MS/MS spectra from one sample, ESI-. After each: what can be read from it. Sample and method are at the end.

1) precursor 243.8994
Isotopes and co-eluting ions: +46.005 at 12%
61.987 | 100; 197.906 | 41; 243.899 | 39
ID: Likely inorganic or metal-containing ion. This scan alone may not settle the call. Elutes at 856 s. CE 30.

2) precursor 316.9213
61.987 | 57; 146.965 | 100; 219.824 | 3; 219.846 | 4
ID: Probably not a sample metabolite as such: salt cluster ion, N4O12Na3-. Elutes at 853 s. CE 30.

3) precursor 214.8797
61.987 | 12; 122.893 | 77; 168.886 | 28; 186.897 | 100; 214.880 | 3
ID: Likely inorganic or metal-containing ion. Elutes at 855 s. CE 30.

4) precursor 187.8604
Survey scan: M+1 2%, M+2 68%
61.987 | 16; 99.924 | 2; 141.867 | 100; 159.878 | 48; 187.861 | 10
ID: Likely inorganic or metal-containing ion. Elutes at 855 s. CE 30.

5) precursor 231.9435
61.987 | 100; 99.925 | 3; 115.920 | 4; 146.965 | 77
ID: Likely inorganic or metal-containing ion. Elutes at 854 s. CE 30.

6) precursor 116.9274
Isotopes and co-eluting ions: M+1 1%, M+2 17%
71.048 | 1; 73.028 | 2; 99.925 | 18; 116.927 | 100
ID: Likely inorganic or metal-containing ion. This scan alone may not settle the call. Elutes at 854 s. CE 30.

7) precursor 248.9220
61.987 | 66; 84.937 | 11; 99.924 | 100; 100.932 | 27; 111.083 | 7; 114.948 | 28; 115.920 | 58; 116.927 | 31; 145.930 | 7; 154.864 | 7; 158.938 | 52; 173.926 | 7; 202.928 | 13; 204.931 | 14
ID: Likely inorganic or metal-containing ion. Elutes at 854 s. CE 30.

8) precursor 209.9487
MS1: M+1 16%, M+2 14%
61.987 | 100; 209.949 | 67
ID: Likely inorganic or metal-containing ion. Elutes at 855 s. CE 30.

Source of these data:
Species: Arabidopsis thaliana
Acquired on: Thermo Q Exactive HF hybrid Orbitrap
Material: plant tissue
Method: HILIC amide, negative mode
Title: Arabidopsis Nit1 knockout metabolomics
Accession: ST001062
